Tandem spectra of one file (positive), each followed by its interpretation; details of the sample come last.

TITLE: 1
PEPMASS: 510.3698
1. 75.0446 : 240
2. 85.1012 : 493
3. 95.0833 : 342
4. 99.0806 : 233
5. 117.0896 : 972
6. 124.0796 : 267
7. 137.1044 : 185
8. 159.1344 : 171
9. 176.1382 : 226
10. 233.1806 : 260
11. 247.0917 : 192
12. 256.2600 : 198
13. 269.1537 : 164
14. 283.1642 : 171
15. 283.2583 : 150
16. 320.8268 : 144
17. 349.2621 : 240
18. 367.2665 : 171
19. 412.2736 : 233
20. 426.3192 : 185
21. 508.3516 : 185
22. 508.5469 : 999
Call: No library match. No confident formula. Fragments with one fitting formula: 99.0806 C6H11O+, 85.1012 C6H13+, 75.0446 C3H7O2+. It comes off at 8.6 min.

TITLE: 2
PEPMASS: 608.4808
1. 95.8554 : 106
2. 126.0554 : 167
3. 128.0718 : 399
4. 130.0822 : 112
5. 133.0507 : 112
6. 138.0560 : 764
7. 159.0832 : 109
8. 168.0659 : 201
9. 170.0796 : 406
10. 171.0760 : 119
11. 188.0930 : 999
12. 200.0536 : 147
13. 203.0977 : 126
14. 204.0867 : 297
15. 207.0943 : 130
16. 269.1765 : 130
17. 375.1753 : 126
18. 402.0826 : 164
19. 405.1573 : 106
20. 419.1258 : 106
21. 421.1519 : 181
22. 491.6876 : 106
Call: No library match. No confident formula. Fragments with one fitting formula: 171.0760 C7H11N2O3+, 168.0659 C8H10NO3+, 126.0554 C6H8NO2+. It comes off at 2.1 min.

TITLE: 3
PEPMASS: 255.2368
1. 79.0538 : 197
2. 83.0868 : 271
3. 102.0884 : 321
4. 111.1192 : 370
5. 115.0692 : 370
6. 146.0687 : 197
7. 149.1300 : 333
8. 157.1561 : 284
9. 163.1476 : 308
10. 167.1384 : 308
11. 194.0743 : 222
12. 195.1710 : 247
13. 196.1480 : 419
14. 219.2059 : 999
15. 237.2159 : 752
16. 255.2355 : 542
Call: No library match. No confident formula. It comes off at 7.1 min.

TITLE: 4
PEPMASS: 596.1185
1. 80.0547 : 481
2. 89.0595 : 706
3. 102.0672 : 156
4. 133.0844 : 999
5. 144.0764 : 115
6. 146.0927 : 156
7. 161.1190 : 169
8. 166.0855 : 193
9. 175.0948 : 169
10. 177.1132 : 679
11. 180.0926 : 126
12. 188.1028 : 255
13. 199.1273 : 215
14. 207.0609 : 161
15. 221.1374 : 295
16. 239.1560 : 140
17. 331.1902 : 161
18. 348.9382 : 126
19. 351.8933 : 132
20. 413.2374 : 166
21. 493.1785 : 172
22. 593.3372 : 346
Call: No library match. No confident formula. Fragments with one fitting formula: 89.0595 C4H9O2+. It comes off at 4.1 min.

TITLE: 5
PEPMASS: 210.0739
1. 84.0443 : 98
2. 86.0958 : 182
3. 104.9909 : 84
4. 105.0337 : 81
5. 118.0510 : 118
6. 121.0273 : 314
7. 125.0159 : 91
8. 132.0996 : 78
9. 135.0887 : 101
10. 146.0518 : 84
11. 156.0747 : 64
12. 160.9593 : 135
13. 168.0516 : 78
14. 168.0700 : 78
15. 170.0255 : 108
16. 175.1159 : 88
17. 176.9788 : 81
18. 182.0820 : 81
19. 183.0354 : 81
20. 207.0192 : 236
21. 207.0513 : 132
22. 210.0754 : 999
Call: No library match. No confident formula. Fragments with one fitting formula: 86.0958 C5H12N+, 84.0443 C4H6NO+. It comes off at 0.5 min.

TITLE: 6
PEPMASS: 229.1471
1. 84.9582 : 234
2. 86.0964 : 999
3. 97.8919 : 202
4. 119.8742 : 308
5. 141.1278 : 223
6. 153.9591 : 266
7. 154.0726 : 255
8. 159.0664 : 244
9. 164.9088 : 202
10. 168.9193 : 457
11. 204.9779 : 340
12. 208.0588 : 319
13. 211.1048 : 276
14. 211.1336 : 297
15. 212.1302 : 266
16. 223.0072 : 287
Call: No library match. No confident formula. Fragments with one fitting formula: 86.0964 C5H12N+. It comes off at 1.3 min.

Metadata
Organism: Homo sapiens
Instrument: maXis impact HD
Study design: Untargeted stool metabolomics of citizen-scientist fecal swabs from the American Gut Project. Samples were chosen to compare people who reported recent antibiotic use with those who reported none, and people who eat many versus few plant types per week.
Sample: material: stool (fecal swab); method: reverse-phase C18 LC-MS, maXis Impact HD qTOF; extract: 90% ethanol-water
Data set: American Gut Phase 1 - Metabolomics
